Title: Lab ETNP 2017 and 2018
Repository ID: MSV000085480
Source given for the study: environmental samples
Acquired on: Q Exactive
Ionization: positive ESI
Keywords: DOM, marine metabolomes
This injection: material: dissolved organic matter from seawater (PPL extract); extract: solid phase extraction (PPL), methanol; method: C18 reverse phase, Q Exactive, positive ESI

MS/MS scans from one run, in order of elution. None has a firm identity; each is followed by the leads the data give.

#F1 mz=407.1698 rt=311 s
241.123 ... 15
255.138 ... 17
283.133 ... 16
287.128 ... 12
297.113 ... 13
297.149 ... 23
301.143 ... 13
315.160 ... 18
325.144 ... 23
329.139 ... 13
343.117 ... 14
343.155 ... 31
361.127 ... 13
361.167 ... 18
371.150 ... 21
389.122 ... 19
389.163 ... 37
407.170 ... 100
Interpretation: C21H27O8+; most likely C21H26O8 as [M+H]+. No structure assigned. Confidence 0.75.
Peak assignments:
  241.123 C16H17O2+
  255.138 C17H19O2+
  283.133 C18H19O3+
  287.128 C17H19O4+
  297.113 C18H17O4+
  297.149 C19H21O3+
  301.143 C18H21O4+
  315.160 C19H23O4+ (C2H4O4 lost)
  325.144 C20H21O4+ (CH6O4 lost)
  329.139 C19H21O5+ (C2H6O3 lost)
  343.117 C19H19O6+ (C2H8O2 lost)
  343.155 C20H23O5+ (CH2O2 + H2O lost)
  407.170 precursor

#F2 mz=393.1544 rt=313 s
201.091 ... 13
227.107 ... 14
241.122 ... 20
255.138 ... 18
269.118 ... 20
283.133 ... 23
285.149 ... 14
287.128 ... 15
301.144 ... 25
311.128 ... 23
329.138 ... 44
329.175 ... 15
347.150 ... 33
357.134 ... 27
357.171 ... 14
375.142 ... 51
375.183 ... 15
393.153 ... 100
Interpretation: Ion formula C20H25O8+; adduct and structure open. Confidence 1.00.
Peak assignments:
  201.091 C13H13O2+
  227.107 C15H15O2+
  241.122 C16H17O2+
  255.138 C17H19O2+
  269.118 C17H17O3+
  283.133 C18H19O3+
  285.149 C18H21O3+
  287.128 C17H19O4+
  301.144 C18H21O4+ (C2H4O4 lost)
  311.128 C19H19O4+ (CH6O4 lost)
  329.138 C19H21O5+ (CH2O2 + H2O lost)
  347.150 C19H23O6+ (CH2O2 lost)
  357.134 C20H21O6+ (2 H2O lost)
  393.153 precursor

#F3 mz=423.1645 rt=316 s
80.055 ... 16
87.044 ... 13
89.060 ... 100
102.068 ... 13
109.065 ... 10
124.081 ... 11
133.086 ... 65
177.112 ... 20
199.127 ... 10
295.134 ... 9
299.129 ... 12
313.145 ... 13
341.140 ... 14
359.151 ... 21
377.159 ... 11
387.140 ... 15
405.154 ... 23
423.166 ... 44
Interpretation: Ion formula probably C21H27O9+. Confidence 0.74.
Peak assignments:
  87.044 C4H7O2+
  89.060 C4H9O2+
  109.065 C7H9O+
  133.086 C6H13O3+
  177.112 C8H17O4+
  295.134 C19H19O3+
  299.129 C18H19O4+
  377.159 C20H25O7+ (CH2O2 lost)
  405.154 C21H25O8+ (H2O lost)
  423.166 precursor

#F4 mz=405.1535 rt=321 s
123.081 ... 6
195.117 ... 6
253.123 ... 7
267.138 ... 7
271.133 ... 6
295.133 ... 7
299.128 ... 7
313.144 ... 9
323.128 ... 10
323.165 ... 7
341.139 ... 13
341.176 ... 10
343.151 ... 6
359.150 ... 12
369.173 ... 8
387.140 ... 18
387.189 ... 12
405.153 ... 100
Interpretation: Reads as calcium adduct ion (CaC15H29N2O8+). Confidence 0.69.

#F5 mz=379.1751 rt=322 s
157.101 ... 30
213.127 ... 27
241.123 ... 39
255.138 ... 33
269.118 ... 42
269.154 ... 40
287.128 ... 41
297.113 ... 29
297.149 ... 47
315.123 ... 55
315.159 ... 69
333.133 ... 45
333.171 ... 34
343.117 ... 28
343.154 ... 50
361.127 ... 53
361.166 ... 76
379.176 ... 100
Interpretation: C20H27O7+; most likely C20H26O7 as [M+H]+. No structure assigned. Confidence 0.93.
Peak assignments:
  157.101 C12H13+
  213.127 C15H17O+
  241.123 C16H17O2+
  255.138 C17H19O2+
  269.118 C17H17O3+
  269.154 C18H21O2+
  287.128 C17H19O4+ (C3H8O3 lost)
  297.113 C18H17O4+ (C2H10O3 lost)
  297.149 C19H21O3+ (CH6O4 lost)
  315.123 C18H19O5+ (C2H8O2 lost)
  315.159 C19H23O4+ (CH2O2 + H2O lost)
  333.133 C18H21O6+ (C2H6O lost)
  343.154 C20H23O5+ (2 H2O lost)
  379.176 precursor

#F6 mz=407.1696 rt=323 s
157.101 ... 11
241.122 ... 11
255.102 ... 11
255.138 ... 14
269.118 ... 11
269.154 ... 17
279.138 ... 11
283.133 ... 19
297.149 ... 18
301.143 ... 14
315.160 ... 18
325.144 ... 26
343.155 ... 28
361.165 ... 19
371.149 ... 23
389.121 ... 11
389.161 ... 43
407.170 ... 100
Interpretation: C21H27O8+; most likely C21H26O8 as [M+H]+. No structure assigned. Confidence 0.85.
Peak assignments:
  157.101 C12H13+
  241.122 C16H17O2+
  255.102 C16H15O3+
  255.138 C17H19O2+
  269.118 C17H17O3+
  269.154 C18H21O2+
  279.138 C19H19O2+
  283.133 C18H19O3+
  297.149 C19H21O3+
  301.143 C18H21O4+
  315.160 C19H23O4+ (C2H4O4 lost)
  325.144 C20H21O4+ (CH6O4 lost)
  343.155 C20H23O5+ (CH2O2 + H2O lost)
  361.165 C20H25O6+ (CH2O2 lost)
  371.149 C21H23O6+ (2 H2O lost)
  407.170 precursor

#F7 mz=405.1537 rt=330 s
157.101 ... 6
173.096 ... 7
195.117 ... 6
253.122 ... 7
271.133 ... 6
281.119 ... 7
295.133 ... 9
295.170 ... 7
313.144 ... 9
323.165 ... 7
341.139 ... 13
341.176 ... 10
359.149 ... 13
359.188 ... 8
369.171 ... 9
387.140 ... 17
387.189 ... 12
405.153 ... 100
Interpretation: Reads as metal adduct ion. Confidence 0.74.

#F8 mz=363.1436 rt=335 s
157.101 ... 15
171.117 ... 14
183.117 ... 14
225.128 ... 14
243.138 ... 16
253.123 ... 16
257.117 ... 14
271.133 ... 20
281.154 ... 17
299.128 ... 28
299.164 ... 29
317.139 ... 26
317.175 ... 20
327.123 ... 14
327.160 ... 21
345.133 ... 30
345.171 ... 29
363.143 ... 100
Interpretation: C19H23O7+; most likely C19H22O7 as [M+H]+. No structure assigned. Confidence 0.89.
Peak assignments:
  157.101 C12H13+
  171.117 C13H15+
  183.117 C14H15+
  225.128 C16H17O+
  243.138 C16H19O2+
  253.123 C17H17O2+
  257.117 C16H17O3+
  271.133 C17H19O3+ (C2H4O4 lost)
  299.128 C18H19O4+ (CH2O2 + H2O lost)
  317.139 C18H21O5+ (CH2O2 lost)
  327.123 C19H19O5+ (2 H2O lost)
  345.133 C19H21O6+ (H2O lost)
  363.143 precursor

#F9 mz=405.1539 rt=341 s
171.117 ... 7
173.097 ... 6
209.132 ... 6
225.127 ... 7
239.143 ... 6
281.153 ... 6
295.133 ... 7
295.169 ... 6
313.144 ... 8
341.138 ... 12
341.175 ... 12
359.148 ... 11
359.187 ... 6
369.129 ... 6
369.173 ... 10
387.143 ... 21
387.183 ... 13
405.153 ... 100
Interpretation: Reads as calcium adduct ion (CaC15H29N2O8+). Confidence 0.69.

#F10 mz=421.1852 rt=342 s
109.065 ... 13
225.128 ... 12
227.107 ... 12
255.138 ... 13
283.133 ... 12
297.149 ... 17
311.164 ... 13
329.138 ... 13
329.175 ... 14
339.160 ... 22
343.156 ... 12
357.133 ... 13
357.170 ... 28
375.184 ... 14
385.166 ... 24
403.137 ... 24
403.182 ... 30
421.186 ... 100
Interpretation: C22H29O8+; most likely C22H28O8 as [M+H]+. No structure assigned. Confidence 0.90.
Peak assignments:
  109.065 C7H9O+
  227.107 C15H15O2+
  255.138 C17H19O2+
  283.133 C18H19O3+
  297.149 C19H21O3+
  311.164 C20H23O3+
  329.138 C19H21O5+ (C3H8O3 lost)
  329.175 C20H25O4+ (C2H4O4 lost)
  339.160 C21H23O4+ (CH6O4 lost)
  357.133 C20H21O6+ (C2H8O2 lost)
  357.170 C21H25O5+ (CH2O2 + H2O lost)
  421.186 precursor

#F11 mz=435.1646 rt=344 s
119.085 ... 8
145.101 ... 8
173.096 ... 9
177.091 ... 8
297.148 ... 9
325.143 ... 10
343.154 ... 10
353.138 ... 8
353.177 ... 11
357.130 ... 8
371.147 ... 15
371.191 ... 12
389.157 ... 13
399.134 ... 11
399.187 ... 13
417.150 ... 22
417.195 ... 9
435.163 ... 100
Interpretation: Ion formula probably C22H27O9+. Confidence 0.77.
Peak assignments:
  119.085 C9H11+
  145.101 C11H13+
  173.096 C12H13O+
  177.091 C11H13O2+
  297.148 C19H21O3+
  325.143 C20H21O4+
  343.154 C20H23O5+ (C2H4O4 lost)
  353.138 C21H21O5+ (CH6O4 lost)
  435.163 precursor

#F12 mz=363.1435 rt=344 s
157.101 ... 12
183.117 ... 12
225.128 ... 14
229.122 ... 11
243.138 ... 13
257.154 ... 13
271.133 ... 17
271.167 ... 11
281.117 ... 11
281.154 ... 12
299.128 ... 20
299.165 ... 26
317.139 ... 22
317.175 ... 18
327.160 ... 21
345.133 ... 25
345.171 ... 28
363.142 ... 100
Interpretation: C19H23O7+; most likely C19H22O7 as [M+H]+. No structure assigned. Confidence 0.90.
Peak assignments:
  157.101 C12H13+
  183.117 C14H15+
  225.128 C16H17O+
  229.122 C15H17O2+
  243.138 C16H19O2+
  257.154 C17H21O2+
  271.133 C17H19O3+ (C2H4O4 lost)
  281.117 C18H17O3+ (CH6O4 lost)
  299.128 C18H19O4+ (CH2O2 + H2O lost)
  317.139 C18H21O5+ (CH2O2 lost)
  345.133 C19H21O6+ (H2O lost)
  363.142 precursor

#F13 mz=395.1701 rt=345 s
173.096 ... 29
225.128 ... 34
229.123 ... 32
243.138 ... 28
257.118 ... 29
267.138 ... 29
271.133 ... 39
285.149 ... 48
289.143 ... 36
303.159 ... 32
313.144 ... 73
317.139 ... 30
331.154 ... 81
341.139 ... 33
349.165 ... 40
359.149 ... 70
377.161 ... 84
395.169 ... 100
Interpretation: C20H27O8+; most likely C20H26O8 as [M+H]+. No structure assigned. Confidence 0.88.
Peak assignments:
  173.096 C12H13O+
  225.128 C16H17O+
  229.123 C15H17O2+
  243.138 C16H19O2+
  257.118 C16H17O3+
  267.138 C18H19O2+
  271.133 C17H19O3+
  285.149 C18H21O3+
  289.143 C17H21O4+
  303.159 C18H23O4+ (C2H4O4 lost)
  313.144 C19H21O4+ (CH6O4 lost)
  317.139 C18H21O5+ (C2H6O3 lost)
  331.154 C19H23O5+ (CH2O2 + H2O lost)
  341.139 C20H21O5+ (3 H2O lost)
  349.165 C19H25O6+ (CH2O2 lost)
  359.149 C20H23O6+ (2 H2O lost)
  395.169 precursor

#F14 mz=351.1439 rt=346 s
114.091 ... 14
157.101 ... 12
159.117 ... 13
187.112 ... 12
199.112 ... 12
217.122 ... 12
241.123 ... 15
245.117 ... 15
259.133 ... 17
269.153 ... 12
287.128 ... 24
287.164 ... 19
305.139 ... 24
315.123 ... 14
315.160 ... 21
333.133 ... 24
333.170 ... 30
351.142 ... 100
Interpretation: C18H23O7+; most likely C18H22O7 as [M+H]+. No structure assigned. Confidence 0.87.
Peak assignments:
  157.101 C12H13+
  159.117 C12H15+
  187.112 C13H15O+
  199.112 C14H15O+
  217.122 C14H17O2+
  241.123 C16H17O2+
  245.117 C15H17O3+
  259.133 C16H19O3+ (C2H4O4 lost)
  287.128 C17H19O4+ (CH2O2 + H2O lost)
  305.139 C17H21O5+ (CH2O2 lost)
  315.123 C18H19O5+ (2 H2O lost)
  333.133 C18H21O6+ (H2O lost)
  351.142 precursor

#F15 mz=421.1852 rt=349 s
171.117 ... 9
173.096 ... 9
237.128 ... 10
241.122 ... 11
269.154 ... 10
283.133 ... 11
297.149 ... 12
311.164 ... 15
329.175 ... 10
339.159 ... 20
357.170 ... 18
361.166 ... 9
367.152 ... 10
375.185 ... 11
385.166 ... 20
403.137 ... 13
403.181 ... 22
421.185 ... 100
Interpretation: C22H29O8+; most likely C22H28O8 as [M+H]+. No structure assigned. Confidence 0.89.
Peak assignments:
  171.117 C13H15+
  173.096 C12H13O+
  237.128 C17H17O+
  241.122 C16H17O2+
  269.154 C18H21O2+
  283.133 C18H19O3+
  297.149 C19H21O3+
  311.164 C20H23O3+
  329.175 C20H25O4+ (C2H4O4 lost)
  339.159 C21H23O4+ (CH6O4 lost)
  357.170 C21H25O5+ (CH2O2 + H2O lost)
  385.166 C22H25O6+ (2 H2O lost)
  421.185 precursor
